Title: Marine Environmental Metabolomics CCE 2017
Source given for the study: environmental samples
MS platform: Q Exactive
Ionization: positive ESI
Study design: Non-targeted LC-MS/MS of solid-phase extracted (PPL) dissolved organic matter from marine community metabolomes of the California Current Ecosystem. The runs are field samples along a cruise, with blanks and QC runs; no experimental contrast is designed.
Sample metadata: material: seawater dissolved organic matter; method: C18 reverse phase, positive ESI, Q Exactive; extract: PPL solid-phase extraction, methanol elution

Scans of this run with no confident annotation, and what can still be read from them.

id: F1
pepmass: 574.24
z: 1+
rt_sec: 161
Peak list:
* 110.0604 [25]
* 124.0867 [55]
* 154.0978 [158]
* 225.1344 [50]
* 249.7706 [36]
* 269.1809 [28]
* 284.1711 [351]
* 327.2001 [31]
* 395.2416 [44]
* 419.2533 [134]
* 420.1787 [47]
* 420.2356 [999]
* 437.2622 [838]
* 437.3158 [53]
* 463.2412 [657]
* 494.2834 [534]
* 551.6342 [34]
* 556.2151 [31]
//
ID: Fragments with one fitting formula: 154.0978 C7H12N3O+, 124.0867 C6H10N3+. No confident formula. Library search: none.

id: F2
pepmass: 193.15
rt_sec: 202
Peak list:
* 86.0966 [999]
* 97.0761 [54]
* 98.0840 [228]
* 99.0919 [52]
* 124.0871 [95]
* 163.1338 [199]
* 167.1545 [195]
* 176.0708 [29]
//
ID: Fragments with one fitting formula: 86.0966 C5H12N+. No confident formula. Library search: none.

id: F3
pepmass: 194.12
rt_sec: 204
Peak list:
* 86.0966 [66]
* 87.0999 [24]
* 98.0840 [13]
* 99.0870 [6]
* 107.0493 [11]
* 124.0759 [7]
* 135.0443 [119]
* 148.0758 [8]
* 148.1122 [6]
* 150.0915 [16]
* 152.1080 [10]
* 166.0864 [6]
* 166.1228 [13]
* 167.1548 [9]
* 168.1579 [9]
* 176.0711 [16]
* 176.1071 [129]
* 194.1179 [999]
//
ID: Fragments with one fitting formula: 86.0966 C5H12N+. No confident formula. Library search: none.

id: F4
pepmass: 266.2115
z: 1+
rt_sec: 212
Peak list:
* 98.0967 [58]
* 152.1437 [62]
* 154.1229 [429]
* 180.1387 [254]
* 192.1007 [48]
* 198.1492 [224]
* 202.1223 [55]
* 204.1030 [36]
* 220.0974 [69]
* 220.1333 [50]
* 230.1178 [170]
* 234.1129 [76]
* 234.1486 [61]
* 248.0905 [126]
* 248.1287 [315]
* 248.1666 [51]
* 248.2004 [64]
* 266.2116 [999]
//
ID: Fragments with one fitting formula: 154.1229 C9H16NO+, 152.1437 C10H18N+, 98.0967 C6H12N+. No confident formula. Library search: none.

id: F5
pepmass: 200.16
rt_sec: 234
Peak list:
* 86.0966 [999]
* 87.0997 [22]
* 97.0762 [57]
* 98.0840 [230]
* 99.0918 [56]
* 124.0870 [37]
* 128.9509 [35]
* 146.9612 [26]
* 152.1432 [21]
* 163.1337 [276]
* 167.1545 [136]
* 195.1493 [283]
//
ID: No confident formula. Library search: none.

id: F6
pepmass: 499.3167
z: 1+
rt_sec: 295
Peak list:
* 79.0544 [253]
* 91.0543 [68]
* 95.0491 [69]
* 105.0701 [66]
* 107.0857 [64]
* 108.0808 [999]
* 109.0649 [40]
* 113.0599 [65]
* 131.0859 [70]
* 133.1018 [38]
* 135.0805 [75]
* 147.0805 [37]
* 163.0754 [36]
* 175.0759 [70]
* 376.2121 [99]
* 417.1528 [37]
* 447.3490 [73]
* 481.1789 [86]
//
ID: Fragments with one fitting formula: 135.0805 C9H11O+, 131.0859 C10H11+, 108.0808 C7H10N+, 95.0491 C6H7O+, 79.0544 C6H7+. No confident formula. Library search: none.

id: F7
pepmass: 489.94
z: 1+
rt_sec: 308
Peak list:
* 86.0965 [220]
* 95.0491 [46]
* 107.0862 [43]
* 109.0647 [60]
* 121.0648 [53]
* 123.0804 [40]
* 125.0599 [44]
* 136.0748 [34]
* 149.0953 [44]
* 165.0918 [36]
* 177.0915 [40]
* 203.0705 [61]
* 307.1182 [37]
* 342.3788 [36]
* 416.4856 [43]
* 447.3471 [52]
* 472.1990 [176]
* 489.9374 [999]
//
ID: Fragments with one fitting formula: 125.0599 C7H9O2+, 121.0648 C8H9O+, 109.0647 C7H9O+, 95.0491 C6H7O+, 86.0965 C5H12N+. No confident formula. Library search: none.

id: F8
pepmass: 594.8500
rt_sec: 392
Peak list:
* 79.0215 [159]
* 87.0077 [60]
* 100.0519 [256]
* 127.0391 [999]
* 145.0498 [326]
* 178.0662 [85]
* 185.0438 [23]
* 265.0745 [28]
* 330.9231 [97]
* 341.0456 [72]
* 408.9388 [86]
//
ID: Fragments with one fitting formula: 145.0498 C6H9O4+, 127.0391 C6H7O3+, 87.0077 C3H3O3+. No confident formula. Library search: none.

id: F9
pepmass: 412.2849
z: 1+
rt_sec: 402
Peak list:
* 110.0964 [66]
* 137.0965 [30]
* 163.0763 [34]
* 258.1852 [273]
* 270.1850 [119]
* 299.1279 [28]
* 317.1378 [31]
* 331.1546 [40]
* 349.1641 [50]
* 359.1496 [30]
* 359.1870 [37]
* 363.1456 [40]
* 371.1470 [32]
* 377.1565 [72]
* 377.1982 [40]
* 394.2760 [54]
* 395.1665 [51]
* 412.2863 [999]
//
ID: Fragments with one fitting formula: 137.0965 C9H13O+, 110.0964 C7H12N+. No confident formula. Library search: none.

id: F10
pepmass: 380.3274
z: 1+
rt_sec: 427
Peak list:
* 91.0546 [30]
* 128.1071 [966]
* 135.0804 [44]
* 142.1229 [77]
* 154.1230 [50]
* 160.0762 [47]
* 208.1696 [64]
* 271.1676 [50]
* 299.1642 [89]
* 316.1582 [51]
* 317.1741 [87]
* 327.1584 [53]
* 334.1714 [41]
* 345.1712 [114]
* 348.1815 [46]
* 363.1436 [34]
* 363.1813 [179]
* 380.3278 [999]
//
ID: Fragments with one fitting formula: 154.1230 C9H16NO+, 142.1229 C8H16NO+, 128.1071 C7H14NO+. No confident formula. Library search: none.

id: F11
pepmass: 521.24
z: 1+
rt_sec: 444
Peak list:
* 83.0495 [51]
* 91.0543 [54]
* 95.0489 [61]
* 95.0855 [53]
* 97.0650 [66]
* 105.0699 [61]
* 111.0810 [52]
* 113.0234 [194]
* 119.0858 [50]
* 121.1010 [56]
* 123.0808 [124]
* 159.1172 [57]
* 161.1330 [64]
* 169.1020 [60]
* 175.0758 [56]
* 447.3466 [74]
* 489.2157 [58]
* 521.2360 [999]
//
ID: Fragments with one fitting formula: 161.1330 C12H17+, 123.0808 C8H11O+, 113.0234 C5H5O3+, 105.0699 C8H9+, 97.0650 C6H9O+. No confident formula. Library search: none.

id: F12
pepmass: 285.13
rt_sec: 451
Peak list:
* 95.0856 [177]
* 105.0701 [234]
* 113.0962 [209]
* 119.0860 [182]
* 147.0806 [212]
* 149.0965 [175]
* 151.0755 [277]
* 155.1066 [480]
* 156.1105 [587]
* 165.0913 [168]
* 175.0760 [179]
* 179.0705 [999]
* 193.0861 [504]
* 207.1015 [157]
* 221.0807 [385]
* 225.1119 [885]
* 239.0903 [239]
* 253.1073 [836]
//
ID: Fragments with one fitting formula: 155.1066 C9H15O2+, 119.0860 C9H11+, 113.0962 C7H13O+, 105.0701 C8H9+, 95.0856 C7H11+. No confident formula. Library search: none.

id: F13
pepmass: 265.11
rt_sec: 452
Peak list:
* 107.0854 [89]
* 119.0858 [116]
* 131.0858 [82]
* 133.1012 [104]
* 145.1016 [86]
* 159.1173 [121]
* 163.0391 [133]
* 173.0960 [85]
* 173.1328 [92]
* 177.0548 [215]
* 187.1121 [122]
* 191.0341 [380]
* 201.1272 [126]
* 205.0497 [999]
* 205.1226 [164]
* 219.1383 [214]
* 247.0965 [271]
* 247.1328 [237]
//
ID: Fragments with one fitting formula: 173.1328 C13H17+, 159.1173 C12H15+, 131.0858 C10H11+, 119.0858 C9H11+, 107.0854 C8H11+. No confident formula. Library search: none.

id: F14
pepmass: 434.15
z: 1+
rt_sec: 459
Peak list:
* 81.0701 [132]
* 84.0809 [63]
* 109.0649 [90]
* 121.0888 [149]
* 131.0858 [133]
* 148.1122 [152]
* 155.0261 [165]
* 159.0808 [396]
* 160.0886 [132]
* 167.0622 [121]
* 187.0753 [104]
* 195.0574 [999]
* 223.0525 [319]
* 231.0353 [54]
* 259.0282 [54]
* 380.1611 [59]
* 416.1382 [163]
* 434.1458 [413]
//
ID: Fragments with one fitting formula: 148.1122 C10H14N+, 131.0858 C10H11+, 109.0649 C7H9O+, 84.0809 C5H10N+, 81.0701 C6H9+. No confident formula. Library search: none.

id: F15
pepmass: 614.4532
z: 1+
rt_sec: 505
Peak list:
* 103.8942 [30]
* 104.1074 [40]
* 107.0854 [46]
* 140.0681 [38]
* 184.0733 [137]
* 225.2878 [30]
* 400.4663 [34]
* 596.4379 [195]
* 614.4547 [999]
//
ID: Fragments with one fitting formula: 107.0854 C8H11+, 104.1074 C5H14NO+. No confident formula. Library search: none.

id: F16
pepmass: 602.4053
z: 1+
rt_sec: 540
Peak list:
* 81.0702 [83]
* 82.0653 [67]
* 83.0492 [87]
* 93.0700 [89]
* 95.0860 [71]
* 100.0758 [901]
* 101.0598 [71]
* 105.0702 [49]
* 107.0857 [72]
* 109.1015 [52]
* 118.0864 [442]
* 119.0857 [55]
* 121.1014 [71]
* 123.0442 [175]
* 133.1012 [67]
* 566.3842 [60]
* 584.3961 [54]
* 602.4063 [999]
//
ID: Fragments with one fitting formula: 123.0442 C7H7O2+, 118.0864 C5H12NO2+, 100.0758 C5H10NO+, 93.0700 C7H9+, 83.0492 C5H7O+. No confident formula. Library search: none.

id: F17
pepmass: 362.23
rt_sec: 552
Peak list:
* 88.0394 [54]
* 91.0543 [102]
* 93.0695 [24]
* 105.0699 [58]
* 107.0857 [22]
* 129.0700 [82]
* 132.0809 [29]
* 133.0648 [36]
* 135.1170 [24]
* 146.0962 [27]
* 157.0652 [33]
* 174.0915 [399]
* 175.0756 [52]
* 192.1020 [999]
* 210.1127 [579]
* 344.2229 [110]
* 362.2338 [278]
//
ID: Fragments with one fitting formula: 129.0700 C10H9+, 105.0699 C8H9+, 91.0543 C7H7+, 88.0394 C3H6NO2+. No confident formula. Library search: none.

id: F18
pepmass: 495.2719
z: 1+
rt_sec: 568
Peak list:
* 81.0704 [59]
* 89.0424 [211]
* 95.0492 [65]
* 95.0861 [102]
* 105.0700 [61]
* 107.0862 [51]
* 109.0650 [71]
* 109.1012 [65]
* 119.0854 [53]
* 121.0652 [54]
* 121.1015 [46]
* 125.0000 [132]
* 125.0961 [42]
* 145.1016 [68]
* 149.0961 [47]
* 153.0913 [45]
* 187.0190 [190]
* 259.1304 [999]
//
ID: Fragments with one fitting formula: 109.1012 C8H13+, 109.0650 C7H9O+, 105.0700 C8H9+, 95.0861 C7H11+, 95.0492 C6H7O+. No confident formula. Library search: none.

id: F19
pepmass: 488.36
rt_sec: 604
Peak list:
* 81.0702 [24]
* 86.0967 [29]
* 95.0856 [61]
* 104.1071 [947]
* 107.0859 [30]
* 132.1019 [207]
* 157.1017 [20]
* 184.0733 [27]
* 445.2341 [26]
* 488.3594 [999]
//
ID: Fragments with one fitting formula: 132.1019 C6H14NO2+, 104.1071 C5H14NO+, 95.0856 C7H11+. No confident formula. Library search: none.

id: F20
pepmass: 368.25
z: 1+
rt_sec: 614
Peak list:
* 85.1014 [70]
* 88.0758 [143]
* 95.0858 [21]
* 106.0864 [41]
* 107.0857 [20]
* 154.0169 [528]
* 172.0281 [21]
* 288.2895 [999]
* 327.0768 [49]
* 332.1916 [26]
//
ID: Fragments with one fitting formula: 88.0758 C4H10NO+, 85.1014 C6H13+. No confident formula. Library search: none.

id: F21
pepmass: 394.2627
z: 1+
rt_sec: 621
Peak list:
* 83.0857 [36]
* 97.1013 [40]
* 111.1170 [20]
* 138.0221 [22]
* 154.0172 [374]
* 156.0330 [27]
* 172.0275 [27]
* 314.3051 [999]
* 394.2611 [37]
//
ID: No confident formula. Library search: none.

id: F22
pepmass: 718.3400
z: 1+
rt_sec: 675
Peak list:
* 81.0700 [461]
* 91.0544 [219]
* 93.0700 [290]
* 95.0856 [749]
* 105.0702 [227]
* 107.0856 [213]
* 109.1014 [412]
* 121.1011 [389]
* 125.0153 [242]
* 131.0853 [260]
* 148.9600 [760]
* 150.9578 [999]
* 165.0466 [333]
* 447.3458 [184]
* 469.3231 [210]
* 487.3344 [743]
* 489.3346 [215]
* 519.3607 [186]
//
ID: Fragments with one fitting formula: 121.1011 C9H13+, 109.1014 C8H13+, 95.0856 C7H11+, 93.0700 C7H9+, 81.0700 C6H9+. No confident formula. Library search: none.

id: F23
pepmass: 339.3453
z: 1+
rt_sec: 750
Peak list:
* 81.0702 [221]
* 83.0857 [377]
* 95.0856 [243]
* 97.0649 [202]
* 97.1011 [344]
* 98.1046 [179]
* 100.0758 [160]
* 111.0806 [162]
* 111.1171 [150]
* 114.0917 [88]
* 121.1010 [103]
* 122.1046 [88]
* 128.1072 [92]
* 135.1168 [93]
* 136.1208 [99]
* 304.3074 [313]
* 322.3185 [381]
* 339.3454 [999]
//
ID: Ion formula C22H44NO+; adduct and structure open. Likely class: Fatty Acyls. The selected precursor is its M+1 isotope peak. Confidence 0.98.
